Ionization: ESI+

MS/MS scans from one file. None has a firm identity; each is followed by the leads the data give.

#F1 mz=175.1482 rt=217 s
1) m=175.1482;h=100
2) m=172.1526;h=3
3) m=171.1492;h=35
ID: Composition C13H19+; not identified further. This scan alone may not settle the call.

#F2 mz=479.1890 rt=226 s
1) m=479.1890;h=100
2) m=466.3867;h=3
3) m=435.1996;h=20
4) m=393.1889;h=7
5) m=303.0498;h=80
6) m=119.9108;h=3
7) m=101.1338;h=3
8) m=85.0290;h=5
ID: Composition C22H32NaO10+; not identified further. Another ion of the same compound would help confirm this.

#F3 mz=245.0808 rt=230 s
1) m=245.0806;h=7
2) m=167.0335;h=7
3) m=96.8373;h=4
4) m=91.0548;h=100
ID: Likely formula C14H12O4 ([M+H]+, ion C14H13O4+).
Assigned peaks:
  245.0806 precursor
  167.0335 C8H7O4+ loss of C6H6
  91.0548 C7H7+
Ranked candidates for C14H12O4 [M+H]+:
  2-hydroxy-4-phenylmethoxybenzoic acid, O=C(O)c1ccc(OCc2ccccc2)cc1O, p=10%
  not listed, p=90%

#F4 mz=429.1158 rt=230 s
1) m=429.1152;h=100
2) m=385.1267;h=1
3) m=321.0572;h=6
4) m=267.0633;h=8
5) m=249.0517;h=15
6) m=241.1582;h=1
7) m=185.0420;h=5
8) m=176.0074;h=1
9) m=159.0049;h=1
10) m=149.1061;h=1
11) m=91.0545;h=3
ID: Composition C20H22NaO9+; not identified further.

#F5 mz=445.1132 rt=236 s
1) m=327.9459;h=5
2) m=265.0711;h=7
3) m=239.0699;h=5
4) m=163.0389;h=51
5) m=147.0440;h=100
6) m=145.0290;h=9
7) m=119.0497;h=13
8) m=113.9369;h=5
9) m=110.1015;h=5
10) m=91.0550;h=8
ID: Tentative composition C22H21O10+.
Assigned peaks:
  265.0711 C13H13O6+
  163.0389 C9H7O3+
  147.0440 C9H7O2+
  145.0290 C9H5O2+
  119.0497 C8H7O+
  91.0550 C7H7+

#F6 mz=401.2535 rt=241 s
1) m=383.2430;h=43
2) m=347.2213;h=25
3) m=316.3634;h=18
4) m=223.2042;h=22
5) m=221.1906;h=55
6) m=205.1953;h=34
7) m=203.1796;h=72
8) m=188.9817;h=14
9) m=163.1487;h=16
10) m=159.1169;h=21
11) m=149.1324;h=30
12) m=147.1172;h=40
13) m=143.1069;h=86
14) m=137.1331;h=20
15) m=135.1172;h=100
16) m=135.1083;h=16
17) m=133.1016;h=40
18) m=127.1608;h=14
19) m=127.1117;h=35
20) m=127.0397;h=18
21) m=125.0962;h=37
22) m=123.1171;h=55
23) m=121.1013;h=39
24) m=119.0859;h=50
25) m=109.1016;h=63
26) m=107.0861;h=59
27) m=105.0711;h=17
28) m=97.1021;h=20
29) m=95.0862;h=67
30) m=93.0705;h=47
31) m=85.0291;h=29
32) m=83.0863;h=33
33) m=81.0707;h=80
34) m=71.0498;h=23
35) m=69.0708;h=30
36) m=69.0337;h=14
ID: Likely formula C21H36O7 ([M+H]+, ion C21H37O7+).
Assigned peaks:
  383.2430 C21H35O6+ loss of H2O
  221.1906 C15H25O+
  205.1953 C15H25+
  203.1796 C15H23+
  163.1487 C12H19+
  159.1169 C12H15+
  149.1324 C11H17+
  147.1172 C11H15+
  143.1069 C8H15O2+
  137.1331 C10H17+
  135.1172 C10H15+
  133.1016 C10H13+
  127.1117 C8H15O+
  127.0397 C6H7O3+
  125.0962 C8H13O+
  123.1171 C9H15+
  121.1013 C9H13+
  119.0859 C9H11+
  109.1016 C8H13+
  107.0861 C8H11+
  105.0711 C8H9+
  97.1021 C7H13+
  95.0862 C7H11+
  93.0705 C7H9+
  85.0291 C4H5O2+
  83.0863 C6H11+
  81.0707 C6H9+
  71.0498 C4H7O+
  69.0708 C5H9+
  69.0337 C4H5O+

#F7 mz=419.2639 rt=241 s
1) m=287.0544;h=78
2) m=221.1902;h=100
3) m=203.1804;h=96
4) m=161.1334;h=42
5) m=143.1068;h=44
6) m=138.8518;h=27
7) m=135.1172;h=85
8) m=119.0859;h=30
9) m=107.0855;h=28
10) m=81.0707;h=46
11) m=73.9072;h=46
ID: Tentative composition C21H39O8+.
Assigned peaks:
  221.1902 C15H25O+
  203.1804 C15H23+
  161.1334 C12H17+
  143.1068 C8H15O2+
  135.1172 C10H15+
  119.0859 C9H11+
  107.0855 C8H11+
  81.0707 C6H9+
Ranked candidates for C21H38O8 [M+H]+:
  C=CC(C)(O)CCC=C(C)CCC(OC1OC(CO)C(O)C(O)C1O)C(C)(C)O, p=6%
  C=CC(C)(O)CCC=C(C)CCC(O)C(C)(C)OC1OC(CO)C(O)C(O)C1O, p=4%
  not listed, p=90%

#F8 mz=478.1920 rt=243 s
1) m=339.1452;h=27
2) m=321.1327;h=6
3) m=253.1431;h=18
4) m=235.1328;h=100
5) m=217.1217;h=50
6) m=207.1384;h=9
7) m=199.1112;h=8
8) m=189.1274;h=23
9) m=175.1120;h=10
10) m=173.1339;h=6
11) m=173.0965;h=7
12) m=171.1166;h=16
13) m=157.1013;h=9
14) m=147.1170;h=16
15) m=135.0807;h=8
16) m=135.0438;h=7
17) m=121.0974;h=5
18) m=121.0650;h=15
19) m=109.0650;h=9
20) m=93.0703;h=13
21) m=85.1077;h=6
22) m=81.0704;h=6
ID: Tentative composition C20H32NO12+.
Assigned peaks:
  339.1452 C17H23O7+
  253.1431 C14H21O4+
  235.1328 C14H19O3+
  207.1384 C13H19O2+
  189.1274 C13H17O+
  175.1120 C12H15O+
  173.1339 C13H17+
  173.0965 C12H13O+
  171.1166 C13H15+
  157.1013 C12H13+
  147.1170 C11H15+
  135.0807 C9H11O+
  135.0438 C8H7O2+
  121.0650 C8H9O+
  109.0650 C7H9O+
  93.0703 C7H9+
  81.0704 C6H9+

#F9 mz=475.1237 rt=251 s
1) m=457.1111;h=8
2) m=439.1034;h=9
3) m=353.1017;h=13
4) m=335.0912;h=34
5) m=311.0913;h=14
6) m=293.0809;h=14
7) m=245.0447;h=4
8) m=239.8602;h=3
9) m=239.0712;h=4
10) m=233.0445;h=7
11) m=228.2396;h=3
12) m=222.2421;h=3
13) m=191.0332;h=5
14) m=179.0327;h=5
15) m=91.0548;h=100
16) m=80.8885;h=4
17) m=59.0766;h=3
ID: Tentative composition C23H23O11+.
Assigned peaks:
  439.1034 C23H19O9+ loss of 2 H2O
  311.0913 C18H15O5+
  293.0809 C18H13O4+
  245.0447 C13H9O5+
  239.0712 C15H11O3+
  233.0445 C12H9O5+
  91.0548 C7H7+

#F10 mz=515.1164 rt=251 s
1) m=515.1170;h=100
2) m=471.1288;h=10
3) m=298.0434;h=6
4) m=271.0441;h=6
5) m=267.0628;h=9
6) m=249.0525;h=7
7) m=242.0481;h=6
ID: Likely formula C23H24O12 ([M+Na]+, ion C23H24NaO12+).
Assigned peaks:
  515.1170 precursor
  471.1288 C22H24NaO10+ loss of CO2
  271.0441 C9H12NaO8+
  267.0628 C14H12NaO4+
  249.0525 C14H10NaO3+
Ranked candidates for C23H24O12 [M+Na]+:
  COc1cc(C=Cc2ccc(OC3OC(COC(=O)CC(=O)O)C(O)C(O)C3O)cc2)oc(=O)c1, p=42%
  not listed, p=58%

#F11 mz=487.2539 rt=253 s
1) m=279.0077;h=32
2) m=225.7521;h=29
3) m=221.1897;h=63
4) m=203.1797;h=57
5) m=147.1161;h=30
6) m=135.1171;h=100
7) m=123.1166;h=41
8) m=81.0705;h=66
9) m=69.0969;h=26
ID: Tentative composition C24H39O10+.
Assigned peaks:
  221.1897 C15H25O+
  203.1797 C15H23+
  135.1171 C10H15+
  123.1166 C9H15+
  81.0705 C6H9+

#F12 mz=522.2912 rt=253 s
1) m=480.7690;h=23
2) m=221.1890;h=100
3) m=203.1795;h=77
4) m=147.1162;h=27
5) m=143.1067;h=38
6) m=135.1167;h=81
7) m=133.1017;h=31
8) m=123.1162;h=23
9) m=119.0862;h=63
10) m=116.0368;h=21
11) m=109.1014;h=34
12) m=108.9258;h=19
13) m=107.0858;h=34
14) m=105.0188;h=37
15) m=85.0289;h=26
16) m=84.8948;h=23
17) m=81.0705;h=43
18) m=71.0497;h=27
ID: Likely formula C24H40O11 ([M+NH4]+, ion C24H44NO11+).
Assigned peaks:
  203.1795 C15H23+
  143.1067 C8H15O2+
  135.1167 C10H15+
  133.1017 C10H13+
  123.1162 C9H15+
  119.0862 C9H11+
  109.1014 C8H13+
  107.0858 C8H11+
  105.0188 C3H5O4+
  85.0289 C4H5O2+
  81.0705 C6H9+
  71.0497 C4H7O+

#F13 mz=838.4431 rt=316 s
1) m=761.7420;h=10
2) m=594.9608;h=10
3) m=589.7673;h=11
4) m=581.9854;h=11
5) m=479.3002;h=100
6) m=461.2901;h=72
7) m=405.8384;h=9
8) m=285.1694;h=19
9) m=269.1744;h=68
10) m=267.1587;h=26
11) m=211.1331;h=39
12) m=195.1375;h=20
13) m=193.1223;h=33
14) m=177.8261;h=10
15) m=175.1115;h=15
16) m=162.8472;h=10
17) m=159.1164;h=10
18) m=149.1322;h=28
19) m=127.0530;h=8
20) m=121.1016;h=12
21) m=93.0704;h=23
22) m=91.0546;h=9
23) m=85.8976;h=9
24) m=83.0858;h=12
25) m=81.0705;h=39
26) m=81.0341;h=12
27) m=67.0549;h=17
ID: Tentative composition C39H68NO18+.
Assigned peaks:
  479.3002 C27H43O7+
  461.2901 C27H41O6+
  269.1744 C15H25O4+
  211.1331 C12H19O3+
  195.1375 C12H19O2+
  193.1223 C12H17O2+
  175.1115 C12H15O+
  159.1164 C12H15+
  149.1322 C11H17+
  121.1016 C9H13+
  93.0704 C7H9+
  91.0546 C7H7+
  83.0858 C6H11+
  81.0705 C6H9+
  81.0341 C5H5O+
  67.0549 C5H7+

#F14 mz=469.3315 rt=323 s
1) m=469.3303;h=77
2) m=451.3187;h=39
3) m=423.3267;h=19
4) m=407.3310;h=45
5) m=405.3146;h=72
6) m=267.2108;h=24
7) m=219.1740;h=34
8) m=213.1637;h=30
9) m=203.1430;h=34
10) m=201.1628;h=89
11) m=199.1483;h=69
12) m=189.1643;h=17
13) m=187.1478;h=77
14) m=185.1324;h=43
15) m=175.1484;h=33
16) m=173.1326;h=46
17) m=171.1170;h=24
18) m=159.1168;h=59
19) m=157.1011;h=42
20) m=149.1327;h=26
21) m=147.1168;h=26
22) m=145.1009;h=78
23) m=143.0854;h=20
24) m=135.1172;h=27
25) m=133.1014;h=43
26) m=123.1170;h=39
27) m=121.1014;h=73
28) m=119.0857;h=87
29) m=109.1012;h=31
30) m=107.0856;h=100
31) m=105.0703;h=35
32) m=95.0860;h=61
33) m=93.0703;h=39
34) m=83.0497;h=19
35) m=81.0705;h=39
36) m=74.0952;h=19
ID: Likely formula C30H44O4 ([M+H]+, ion C30H45O4+).
Assigned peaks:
  469.3303 precursor
  423.3267 C29H43O2+ loss of CH2O2
  407.3310 C29H43O+ loss of CH2O3
  267.2108 C20H27+
  219.1740 C15H23O+
  213.1637 C16H21+
  203.1430 C14H19O+
  199.1483 C15H19+
  189.1643 C14H21+
  187.1478 C14H19+
  185.1324 C14H17+
  175.1484 C13H19+
  173.1326 C13H17+
  171.1170 C13H15+
  159.1168 C12H15+
  157.1011 C12H13+
  149.1327 C11H17+
  147.1168 C11H15+
  145.1009 C11H13+
  143.0854 C11H11+
  135.1172 C10H15+
  133.1014 C10H13+
  123.1170 C9H15+
  121.1014 C9H13+
  119.0857 C9H11+
  109.1012 C8H13+
  107.0856 C8H11+
  105.0703 C8H9+
  95.0860 C7H11+
  93.0703 C7H9+
  83.0497 C5H7O+
  81.0705 C6H9+
Ranked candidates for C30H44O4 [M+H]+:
  CC1(C(=O)O)CCC2(C)CCC3(C)C(=C2C1)CC(=O)C1C2(C)CCC(=O)C(C)(C)C2CCC13C, p=8%
  CC1(C)CCC23CCC4(C)C(CCC5C6(C)CC(=O)C(=O)C(C)(C)C6CCC54C)C2C1OC3=O, p=3%
  not listed, p=89%

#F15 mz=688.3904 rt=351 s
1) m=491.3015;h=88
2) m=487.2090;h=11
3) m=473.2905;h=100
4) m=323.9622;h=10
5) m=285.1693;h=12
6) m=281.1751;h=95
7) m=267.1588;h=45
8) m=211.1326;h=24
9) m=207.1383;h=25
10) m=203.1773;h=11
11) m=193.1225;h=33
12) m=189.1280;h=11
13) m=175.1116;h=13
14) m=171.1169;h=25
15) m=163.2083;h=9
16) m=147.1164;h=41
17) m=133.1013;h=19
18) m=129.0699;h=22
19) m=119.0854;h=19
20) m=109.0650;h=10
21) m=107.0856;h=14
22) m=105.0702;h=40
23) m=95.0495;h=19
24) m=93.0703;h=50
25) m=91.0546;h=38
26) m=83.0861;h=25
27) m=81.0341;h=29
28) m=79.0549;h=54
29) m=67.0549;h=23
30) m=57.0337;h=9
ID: Likely formula C34H54O13 ([M+NH4]+, ion C34H58NO13+).
Assigned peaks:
  491.3015 C28H43O7+
  281.1751 C16H25O4+
  267.1588 C15H23O4+
  211.1326 C12H19O3+
  207.1383 C13H19O2+
  193.1225 C12H17O2+
  189.1280 C13H17O+
  175.1116 C12H15O+
  171.1169 C13H15+
  147.1164 C11H15+
  133.1013 C10H13+
  129.0699 C10H9+
  119.0854 C9H11+
  109.0650 C7H9O+
  107.0856 C8H11+
  105.0702 C8H9+
  95.0495 C6H7O+
  93.0703 C7H9+
  91.0546 C7H7+
  83.0861 C6H11+
  81.0341 C5H5O+
  79.0549 C6H7+
  67.0549 C5H7+
  57.0337 C3H5O+

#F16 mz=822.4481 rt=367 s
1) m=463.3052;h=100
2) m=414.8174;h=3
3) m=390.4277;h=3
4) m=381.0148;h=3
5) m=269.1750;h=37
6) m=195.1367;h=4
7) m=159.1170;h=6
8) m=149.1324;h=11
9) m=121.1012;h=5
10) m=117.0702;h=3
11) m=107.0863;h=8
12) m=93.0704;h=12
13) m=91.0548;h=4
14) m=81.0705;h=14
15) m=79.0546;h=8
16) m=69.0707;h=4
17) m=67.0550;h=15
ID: Tentative composition C39H68NO17+.
Assigned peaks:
  463.3052 C27H43O6+
  269.1750 C15H25O4+
  159.1170 C12H15+
  149.1324 C11H17+
  121.1012 C9H13+
  107.0863 C8H11+
  93.0704 C7H9+
  81.0705 C6H9+
  79.0546 C6H7+
  67.0550 C5H7+
